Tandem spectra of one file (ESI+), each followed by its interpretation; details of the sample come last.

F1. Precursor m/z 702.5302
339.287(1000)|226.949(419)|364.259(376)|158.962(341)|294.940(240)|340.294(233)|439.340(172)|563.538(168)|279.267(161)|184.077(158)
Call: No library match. Formula: undetermined. RT 1970 s.

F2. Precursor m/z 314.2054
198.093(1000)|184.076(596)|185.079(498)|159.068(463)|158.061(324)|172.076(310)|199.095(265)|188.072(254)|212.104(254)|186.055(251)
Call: Probably not a sample metabolite as such: calcium adduct ion, CaC18H30N2+. RT 1924 s.

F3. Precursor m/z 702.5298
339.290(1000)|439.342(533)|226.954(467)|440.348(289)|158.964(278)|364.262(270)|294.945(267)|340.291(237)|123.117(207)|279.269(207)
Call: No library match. Formula: undetermined. RT 2024 s.

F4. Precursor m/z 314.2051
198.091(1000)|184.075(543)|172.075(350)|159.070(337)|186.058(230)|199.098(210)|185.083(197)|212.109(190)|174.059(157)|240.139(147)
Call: Probably not a sample metabolite as such: calcium adduct ion, CaC18H30N2+. RT 1929 s.

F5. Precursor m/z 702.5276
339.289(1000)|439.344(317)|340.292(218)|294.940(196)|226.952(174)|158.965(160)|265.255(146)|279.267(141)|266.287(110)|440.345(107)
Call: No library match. Formula: undetermined. RT 1975 s.

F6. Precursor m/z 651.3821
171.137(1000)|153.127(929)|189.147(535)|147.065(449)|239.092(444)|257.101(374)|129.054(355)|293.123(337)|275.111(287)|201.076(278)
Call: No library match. Ranked ion formulas (unconfirmed): C35H55O11+, score 0.10. RT 2037 s.

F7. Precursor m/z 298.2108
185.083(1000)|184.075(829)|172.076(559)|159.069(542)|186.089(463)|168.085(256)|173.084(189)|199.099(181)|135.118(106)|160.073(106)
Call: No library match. Formula: undetermined. Fragments with one fitting formula: 135.118 C10H15+. RT 2020 s.

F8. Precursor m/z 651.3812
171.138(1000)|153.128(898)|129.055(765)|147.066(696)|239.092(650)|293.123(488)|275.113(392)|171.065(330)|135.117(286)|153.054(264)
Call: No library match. Ranked ion formulas (unconfirmed): C35H55O11+, score 0.16. RT 2040 s.

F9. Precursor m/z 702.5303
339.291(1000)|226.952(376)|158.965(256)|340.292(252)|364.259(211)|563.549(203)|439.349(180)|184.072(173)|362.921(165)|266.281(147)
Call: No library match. Formula: undetermined. RT 2012 s.

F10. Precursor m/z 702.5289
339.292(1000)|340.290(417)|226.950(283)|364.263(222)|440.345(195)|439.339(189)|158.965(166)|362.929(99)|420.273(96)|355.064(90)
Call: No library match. Formula: undetermined. RT 2015 s.

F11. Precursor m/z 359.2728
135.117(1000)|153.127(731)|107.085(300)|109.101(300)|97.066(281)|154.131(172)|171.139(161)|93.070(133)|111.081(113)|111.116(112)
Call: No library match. Ranked ion formulas (unconfirmed): C22H35N2O2+, score 0.23; C20H40O3P+, score 0.14. Fragments with one fitting formula: 135.117 C10H15+, 111.116 C8H15+, 93.070 C7H9+. RT 2043 s.

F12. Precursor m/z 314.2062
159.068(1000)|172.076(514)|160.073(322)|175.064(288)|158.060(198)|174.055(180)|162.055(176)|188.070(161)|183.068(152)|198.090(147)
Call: Probably not a sample metabolite as such: calcium adduct ion, CaC18H30N2+. RT 1892 s.

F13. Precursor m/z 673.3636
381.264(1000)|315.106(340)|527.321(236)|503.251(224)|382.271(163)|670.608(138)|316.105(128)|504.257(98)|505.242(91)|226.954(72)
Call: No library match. Ranked ion formulas (unconfirmed): C41H50N2NaO5+, score 0.19. RT 2035 s.

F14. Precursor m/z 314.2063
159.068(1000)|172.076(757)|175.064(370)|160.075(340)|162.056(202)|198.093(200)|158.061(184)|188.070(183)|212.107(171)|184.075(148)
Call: Probably not a sample metabolite as such: calcium adduct ion, CaC18H30N2+. RT 1890 s.

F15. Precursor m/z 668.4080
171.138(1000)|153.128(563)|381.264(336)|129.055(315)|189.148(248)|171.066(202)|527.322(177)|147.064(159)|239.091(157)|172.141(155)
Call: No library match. Ranked ion formulas (unconfirmed): C35H58NO11+, score 0.09. RT 2042 s.

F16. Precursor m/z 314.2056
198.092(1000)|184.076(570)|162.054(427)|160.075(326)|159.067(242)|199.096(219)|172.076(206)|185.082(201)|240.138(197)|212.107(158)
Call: Probably not a sample metabolite as such: calcium adduct ion, CaC18H30N2+. RT 1925 s.

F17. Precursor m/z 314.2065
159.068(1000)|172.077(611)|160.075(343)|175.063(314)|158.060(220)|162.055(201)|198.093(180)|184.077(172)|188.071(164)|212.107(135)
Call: Probably not a sample metabolite as such: calcium adduct ion, CaC18H30N2+. RT 1885 s.

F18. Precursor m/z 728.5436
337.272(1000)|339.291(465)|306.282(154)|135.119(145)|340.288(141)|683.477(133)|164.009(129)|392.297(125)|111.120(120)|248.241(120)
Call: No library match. Formula: undetermined. Losses from the precursor: C2H7N to 683.477. RT 2028 s.

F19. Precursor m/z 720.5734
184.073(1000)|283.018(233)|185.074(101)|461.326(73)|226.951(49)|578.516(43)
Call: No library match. Ranked ion formulas (unconfirmed): C43H79NO5P+, score 0.11. RT 1909 s.

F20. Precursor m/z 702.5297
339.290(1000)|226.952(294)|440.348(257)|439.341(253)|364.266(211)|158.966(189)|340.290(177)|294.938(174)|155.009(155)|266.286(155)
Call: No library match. Formula: undetermined. RT 1992 s.

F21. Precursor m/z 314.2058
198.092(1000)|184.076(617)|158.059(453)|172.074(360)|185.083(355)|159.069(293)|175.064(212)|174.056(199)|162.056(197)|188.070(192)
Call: Probably not a sample metabolite as such: calcium adduct ion, CaC18H30N2+. RT 1926 s.

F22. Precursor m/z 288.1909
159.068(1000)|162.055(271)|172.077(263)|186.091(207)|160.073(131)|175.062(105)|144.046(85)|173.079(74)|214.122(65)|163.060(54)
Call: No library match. Ranked ion formulas (unconfirmed): C13H26N3O4+, score 0.43. RT 1788 s.

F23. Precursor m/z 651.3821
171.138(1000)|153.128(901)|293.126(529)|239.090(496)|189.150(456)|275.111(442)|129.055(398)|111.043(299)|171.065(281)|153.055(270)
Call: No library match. Ranked ion formulas (unconfirmed): C35H55O11+, score 0.10. RT 2036 s.

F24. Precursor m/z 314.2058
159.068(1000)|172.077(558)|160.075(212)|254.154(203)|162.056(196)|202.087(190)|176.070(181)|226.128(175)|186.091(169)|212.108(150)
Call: Probably not a sample metabolite as such: calcium adduct ion, CaC18H30N2+. RT 1893 s.

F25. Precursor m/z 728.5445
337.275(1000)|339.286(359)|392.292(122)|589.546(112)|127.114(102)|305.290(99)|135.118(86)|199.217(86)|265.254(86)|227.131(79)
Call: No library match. Formula: undetermined. Fragments with one fitting formula: 135.118 C10H15+. RT 2012 s.

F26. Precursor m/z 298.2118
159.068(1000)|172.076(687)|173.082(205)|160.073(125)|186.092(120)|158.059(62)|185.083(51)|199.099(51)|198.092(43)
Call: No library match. Ranked ion formulas (unconfirmed): C15H28N3O3+, score 0.14. RT 1886 s.

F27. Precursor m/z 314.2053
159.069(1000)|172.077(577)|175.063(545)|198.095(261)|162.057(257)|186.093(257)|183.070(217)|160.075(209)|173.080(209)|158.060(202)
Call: Probably not a sample metabolite as such: calcium adduct ion, CaC18H30N2+. RT 1913 s.

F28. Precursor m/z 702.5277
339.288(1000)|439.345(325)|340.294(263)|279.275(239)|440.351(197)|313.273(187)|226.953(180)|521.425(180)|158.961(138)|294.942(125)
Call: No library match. Formula: undetermined. RT 2035 s.

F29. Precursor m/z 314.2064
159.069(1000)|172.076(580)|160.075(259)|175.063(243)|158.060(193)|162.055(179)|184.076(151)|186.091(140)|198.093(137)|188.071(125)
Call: Probably not a sample metabolite as such: calcium adduct ion, CaC18H30N2+. RT 1887 s.

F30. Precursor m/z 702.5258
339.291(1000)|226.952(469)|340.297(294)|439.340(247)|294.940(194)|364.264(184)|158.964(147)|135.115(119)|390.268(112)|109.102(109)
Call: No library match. Formula: undetermined. Fragments with one fitting formula: 109.102 C8H13+. RT 2031 s.

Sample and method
Sample origin: Pseudomonas aeruginosa
Mass spectrometer: maXis
Preparation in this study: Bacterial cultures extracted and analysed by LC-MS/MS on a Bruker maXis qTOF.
Genotype: wild type
Strain: PAO1
Project: Paeruginosa PAO1 - PhzF2 metabolomics
